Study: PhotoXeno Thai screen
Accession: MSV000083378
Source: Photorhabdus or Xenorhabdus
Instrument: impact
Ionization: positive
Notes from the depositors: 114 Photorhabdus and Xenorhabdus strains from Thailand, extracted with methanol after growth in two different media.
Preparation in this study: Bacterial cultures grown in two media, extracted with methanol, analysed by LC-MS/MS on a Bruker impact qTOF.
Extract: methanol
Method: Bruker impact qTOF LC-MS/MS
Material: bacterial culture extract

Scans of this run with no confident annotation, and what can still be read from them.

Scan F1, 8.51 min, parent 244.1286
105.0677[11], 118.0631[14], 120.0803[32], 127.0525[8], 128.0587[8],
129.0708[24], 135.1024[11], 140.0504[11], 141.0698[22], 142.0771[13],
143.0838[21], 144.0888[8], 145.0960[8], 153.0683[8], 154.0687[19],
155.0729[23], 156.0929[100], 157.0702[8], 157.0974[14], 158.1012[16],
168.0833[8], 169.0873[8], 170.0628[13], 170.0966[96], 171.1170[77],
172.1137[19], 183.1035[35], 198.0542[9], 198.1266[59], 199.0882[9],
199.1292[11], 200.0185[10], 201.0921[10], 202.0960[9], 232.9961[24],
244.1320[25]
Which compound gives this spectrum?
Ion formula probably C15H18NO2+.
Peaks: 244.1320: C15H18NO2+ (precursor) | 201.0921: C13H13O2+ | 198.1266: C14H16N+ | 171.1170: C13H15+ | 170.0966: C12H12N+ | 153.0683: C12H9+ | 143.0838: C11H11+ | 141.0698: C11H9+ | 140.0504: C10H6N+ | 129.0708: C10H9+ | 127.0525: C10H7+ | 118.0631: C8H8N+ | 105.0677: C8H9+

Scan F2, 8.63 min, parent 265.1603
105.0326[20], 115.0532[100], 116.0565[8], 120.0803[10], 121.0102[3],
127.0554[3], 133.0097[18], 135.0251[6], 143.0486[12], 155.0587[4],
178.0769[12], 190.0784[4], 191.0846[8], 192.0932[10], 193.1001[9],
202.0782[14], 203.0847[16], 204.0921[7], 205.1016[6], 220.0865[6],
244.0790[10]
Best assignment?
Formula candidates: C16H25OS+ (score 0.28, explains 52%). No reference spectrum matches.

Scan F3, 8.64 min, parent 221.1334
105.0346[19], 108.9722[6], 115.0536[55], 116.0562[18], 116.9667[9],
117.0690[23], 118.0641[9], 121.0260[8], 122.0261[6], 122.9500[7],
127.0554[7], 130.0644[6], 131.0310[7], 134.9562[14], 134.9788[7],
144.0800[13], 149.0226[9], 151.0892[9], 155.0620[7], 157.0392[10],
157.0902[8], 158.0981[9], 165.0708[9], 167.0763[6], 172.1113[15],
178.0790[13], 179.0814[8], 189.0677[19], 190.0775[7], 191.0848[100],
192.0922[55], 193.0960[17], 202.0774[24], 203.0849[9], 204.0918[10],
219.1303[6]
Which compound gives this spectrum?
Formula candidates: C17H17+ (score 0.16, explains 41%). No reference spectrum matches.

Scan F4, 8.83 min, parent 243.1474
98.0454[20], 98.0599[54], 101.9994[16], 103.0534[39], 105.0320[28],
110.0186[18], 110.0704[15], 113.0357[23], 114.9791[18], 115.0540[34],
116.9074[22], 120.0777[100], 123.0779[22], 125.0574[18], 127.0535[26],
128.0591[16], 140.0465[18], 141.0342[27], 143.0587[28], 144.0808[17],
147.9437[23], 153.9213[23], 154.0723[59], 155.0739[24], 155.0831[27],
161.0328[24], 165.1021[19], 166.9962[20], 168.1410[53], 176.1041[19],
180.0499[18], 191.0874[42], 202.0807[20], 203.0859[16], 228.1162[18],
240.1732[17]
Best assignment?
Ion formula probably C15H19N2O+. A better scan would help confirm this. Some main peaks are unassigned, so the spectrum may be mixed.

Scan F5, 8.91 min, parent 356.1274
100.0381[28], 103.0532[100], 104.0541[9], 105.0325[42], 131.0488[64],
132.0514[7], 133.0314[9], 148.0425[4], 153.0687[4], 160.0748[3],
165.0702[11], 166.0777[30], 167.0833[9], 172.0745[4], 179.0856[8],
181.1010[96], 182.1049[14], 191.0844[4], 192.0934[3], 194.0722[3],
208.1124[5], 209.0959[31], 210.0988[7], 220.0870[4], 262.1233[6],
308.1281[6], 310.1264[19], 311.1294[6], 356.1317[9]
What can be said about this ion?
Reads as calcium adduct ion (CaC16H27NO3Cl+).

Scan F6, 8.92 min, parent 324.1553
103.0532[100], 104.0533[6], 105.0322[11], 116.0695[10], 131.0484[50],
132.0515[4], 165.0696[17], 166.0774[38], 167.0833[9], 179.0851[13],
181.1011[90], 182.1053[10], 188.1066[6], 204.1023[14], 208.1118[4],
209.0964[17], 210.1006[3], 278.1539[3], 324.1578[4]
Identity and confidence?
Small ions: 116.0695 C5H10NO2+. Formula candidates: C20H22NO3+ (score 0.43, explains 90%). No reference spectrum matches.

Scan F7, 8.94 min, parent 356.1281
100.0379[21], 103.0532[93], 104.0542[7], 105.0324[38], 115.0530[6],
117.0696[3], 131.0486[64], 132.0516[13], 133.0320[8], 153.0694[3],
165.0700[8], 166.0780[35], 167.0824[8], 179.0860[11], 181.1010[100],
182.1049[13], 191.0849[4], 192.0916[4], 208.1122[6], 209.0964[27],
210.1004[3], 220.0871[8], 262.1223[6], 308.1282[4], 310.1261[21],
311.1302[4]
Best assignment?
Reads as calcium adduct ion (CaC16H27NO3Cl+).

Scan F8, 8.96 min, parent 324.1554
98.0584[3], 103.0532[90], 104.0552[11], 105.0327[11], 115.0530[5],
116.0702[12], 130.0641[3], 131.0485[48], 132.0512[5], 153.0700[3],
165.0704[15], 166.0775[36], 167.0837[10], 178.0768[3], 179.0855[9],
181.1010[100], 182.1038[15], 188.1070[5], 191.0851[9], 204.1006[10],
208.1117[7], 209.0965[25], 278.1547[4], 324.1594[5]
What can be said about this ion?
Small ions: 116.0702 C5H10NO2+. Formula candidates: C20H22NO3+ (score 0.42, explains 88%). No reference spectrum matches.

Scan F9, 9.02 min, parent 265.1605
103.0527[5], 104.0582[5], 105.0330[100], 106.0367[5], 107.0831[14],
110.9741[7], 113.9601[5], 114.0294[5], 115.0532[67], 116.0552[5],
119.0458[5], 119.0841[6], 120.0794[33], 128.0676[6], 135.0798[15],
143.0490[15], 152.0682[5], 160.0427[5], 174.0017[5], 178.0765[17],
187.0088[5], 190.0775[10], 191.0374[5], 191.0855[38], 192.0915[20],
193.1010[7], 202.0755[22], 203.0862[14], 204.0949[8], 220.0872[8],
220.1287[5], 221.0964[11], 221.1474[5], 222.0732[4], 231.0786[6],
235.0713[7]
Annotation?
Formula candidates: C16H25OS+ (score 0.36, explains 58%). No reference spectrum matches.

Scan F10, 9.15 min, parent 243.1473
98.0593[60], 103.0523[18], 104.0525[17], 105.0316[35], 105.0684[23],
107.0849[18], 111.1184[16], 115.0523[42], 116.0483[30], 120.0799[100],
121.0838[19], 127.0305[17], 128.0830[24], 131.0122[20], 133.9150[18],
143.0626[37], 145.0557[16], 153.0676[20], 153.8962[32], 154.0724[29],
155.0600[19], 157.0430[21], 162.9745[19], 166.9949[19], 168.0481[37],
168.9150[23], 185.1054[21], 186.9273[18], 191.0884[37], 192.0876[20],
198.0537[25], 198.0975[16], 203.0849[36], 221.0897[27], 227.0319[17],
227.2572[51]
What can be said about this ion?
Composition C15H19N2O+; not identified further. A better scan would help confirm this. Some main peaks are unassigned, so the spectrum may be mixed.

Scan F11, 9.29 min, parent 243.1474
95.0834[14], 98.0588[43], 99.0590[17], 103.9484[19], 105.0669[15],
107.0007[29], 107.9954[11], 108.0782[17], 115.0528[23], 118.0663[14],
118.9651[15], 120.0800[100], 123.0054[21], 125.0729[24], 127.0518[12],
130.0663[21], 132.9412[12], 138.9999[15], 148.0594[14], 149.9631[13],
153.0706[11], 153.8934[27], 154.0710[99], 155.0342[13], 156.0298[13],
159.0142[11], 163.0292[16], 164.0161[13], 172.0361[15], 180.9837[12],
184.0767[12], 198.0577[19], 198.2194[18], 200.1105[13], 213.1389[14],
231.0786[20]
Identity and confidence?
Composition C15H19N2O+; not identified further. A better scan would help confirm this. Some main peaks are unassigned, so the spectrum may be mixed.

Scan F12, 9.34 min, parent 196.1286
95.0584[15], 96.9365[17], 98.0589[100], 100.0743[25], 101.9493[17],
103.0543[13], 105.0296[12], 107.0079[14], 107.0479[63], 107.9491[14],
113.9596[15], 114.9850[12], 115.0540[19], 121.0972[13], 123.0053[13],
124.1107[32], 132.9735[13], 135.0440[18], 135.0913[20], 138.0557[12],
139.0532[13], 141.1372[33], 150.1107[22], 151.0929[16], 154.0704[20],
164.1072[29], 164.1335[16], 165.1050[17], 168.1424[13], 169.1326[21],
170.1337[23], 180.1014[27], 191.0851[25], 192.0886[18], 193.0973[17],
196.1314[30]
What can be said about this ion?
Precursor loses C2H5NO2 to 121.0972. Small ions: 150.1107 C6H16NO3+. No confident formula. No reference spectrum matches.

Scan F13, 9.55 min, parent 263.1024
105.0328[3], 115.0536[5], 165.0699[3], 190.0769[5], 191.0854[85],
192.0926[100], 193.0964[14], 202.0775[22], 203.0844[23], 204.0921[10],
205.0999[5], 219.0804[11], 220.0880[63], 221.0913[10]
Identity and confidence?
Formula candidates: C18H15O2+ (score 0.18, explains 88%); C16H16NaO2+ (score 0.09, explains 96%). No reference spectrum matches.

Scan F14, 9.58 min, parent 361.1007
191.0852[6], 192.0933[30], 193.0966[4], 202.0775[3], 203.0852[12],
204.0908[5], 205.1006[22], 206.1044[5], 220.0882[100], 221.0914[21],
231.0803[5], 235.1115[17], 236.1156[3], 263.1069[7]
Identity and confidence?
Reads as calcium adduct ion (CaC13H23NO8+).

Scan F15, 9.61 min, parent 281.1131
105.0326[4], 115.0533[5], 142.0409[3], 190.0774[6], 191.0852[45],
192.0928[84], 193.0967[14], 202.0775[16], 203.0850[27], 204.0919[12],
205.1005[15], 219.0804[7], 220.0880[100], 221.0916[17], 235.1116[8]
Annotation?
Formula candidates: C16H18NaO3+ (score 0.08, explains 91%). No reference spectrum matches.
